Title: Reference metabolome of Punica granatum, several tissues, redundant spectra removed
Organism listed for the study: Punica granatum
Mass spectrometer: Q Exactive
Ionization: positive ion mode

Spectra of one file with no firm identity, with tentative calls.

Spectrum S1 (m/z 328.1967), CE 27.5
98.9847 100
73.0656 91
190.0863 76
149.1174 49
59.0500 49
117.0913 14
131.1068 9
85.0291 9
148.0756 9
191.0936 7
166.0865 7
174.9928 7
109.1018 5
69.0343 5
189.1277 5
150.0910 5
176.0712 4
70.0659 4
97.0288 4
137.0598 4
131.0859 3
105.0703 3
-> C13H30NO8+; most likely C13H26O8 as [M+NH4]+. No structure assigned.
Annotated peaks: 176.0712 C10H10NO2+ loss of C3H20O6 | 166.0865 C9H12NO2+ loss of C4H18O6 | 150.0910 C9H12NO+ loss of C4H18O7 | 149.1174 C7H17O3+ loss of C6H13NO5 | 131.1068 C7H15O2+ loss of C6H15NO6 | 117.0913 C6H13O2+ | 109.1018 C8H13+ | 85.0291 C4H5O2+ | 73.0656 C4H9O+ | 69.0343 C4H5O+ | 59.0500 C3H7O+

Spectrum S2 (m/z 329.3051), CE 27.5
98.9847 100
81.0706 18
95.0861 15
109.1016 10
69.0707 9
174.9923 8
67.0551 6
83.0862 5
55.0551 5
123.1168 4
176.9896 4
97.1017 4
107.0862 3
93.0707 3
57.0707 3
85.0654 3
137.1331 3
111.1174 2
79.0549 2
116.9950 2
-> C20H41O3+; most likely C20H40O3 as [M+H]+. No structure assigned. Some main peaks are unassigned, so the spectrum may be mixed.

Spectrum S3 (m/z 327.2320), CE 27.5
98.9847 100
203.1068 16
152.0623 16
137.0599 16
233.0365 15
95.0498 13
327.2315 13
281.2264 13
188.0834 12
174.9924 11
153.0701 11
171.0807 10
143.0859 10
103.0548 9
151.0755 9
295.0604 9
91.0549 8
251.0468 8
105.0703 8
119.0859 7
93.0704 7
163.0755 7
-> Best ion formula, uncertain: C22H31O2+.

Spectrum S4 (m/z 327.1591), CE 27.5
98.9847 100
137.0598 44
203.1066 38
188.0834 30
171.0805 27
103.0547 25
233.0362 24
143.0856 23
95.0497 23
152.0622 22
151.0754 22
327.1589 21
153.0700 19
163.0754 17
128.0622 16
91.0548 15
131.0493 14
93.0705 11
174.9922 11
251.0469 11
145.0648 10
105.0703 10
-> C20H23O4+; most likely C20H22O4 as [M+H]+. No structure assigned.
Ranked candidates for C20H22O4 [M+H]+: C=CCc1cc(OC)c2c(c1)C(C)C(c1ccc(O)c(OC)c1)O2 (14%) | not listed (86%)
Annotated peaks: 327.1589 C20H23O4+ (precursor) | 203.1066 C13H15O2+ loss of C7H8O2 | 188.0834 C12H12O2+• | 171.0805 C12H11O+ loss of C8H12O3 | 163.0754 C10H11O2+ loss of C10H12O2 | 153.0700 C12H9+ loss of C8H14O4 | 152.0622 C12H8+• | 151.0754 C9H11O2+ loss of C11H12O2 | 145.0648 C10H9O+ loss of C10H14O3 | 143.0856 C11H11+ loss of C9H12O4 | 137.0598 C8H9O2+ loss of C12H14O2 | 131.0493 C9H7O+ loss of C11H16O3 | 128.0622 C10H8+• | 105.0703 C8H9+ | 103.0547 C8H7+ | 95.0497 C6H7O+ | 93.0705 C7H9+ | 91.0548 C7H7+

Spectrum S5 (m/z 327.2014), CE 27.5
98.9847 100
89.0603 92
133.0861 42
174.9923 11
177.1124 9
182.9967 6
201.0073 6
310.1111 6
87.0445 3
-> The ion is C14H31O8+. Likely class: Organooxygen compounds.
Annotated peaks: 177.1124 C8H17O4+ loss of C6H14O4 | 133.0861 C6H13O3+ loss of C8H18O5 | 89.0603 C4H9O2+

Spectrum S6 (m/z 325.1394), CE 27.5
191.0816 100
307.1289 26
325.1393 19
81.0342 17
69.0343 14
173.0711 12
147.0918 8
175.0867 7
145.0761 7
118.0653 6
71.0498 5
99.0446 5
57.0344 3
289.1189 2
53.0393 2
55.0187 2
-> Likely Quinoxalinedione + 2Methyl +, Cc1cc2[nH]c(=O)c(=O)n(CC(O)C(O)C(O)CO)c2cc1C (C15H20N2O6, [M+H]+). Likely class: Diazanaphthalenes.
Ranked candidates for C15H20N2O6 [M+H]+: Quinoxalinedione + 2Methyl +, Cc1cc2[nH]c(=O)c(=O)n(CC(O)C(O)C(O)CO)c2cc1C (84%) | not listed (16%)
Annotated peaks: 325.1393 C15H21N2O6+ (precursor) | 307.1289 C15H19N2O5+ loss of H2O | 191.0816 C10H11N2O2+ loss of C5H10O4 | 175.0867 C10H11N2O+ loss of C5H10O5 | 173.0711 C10H9N2O+ loss of C5H12O5 | 147.0918 C9H11N2+ loss of C6H10O6 | 145.0761 C9H9N2+ loss of C6H12O6 | 118.0653 C8H8N+ | 99.0446 C5H7O2+ | 81.0342 C5H5O+ | 71.0498 C4H7O+ | 69.0343 C4H5O+

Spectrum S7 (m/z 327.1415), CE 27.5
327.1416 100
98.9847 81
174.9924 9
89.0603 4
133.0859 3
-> Best ion formula, uncertain: C14H24NaO7+. This spectrum alone may not be enough to confirm it.
Annotated peaks: 327.1416 C14H24NaO7+ (precursor) | 89.0603 C4H9O2+

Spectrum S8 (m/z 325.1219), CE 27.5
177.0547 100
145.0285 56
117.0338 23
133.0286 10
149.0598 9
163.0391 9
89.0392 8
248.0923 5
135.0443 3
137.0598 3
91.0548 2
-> Best ion formula, uncertain: C15H21N2O4S+.
Annotated peaks: 248.0923 C13H14NO4+ loss of C2H7NS | 177.0547 C10H9O3+ loss of C5H12N2OS | 163.0391 C9H7O3+ loss of C6H14N2OS | 149.0598 C9H9O2+ loss of C6H12N2O2S | 145.0285 C9H5O2+ loss of C6H16N2O2S | 133.0286 C8H5O2+ loss of C7H16N2O2S | 117.0338 C8H5O+ | 89.0392 C7H5+
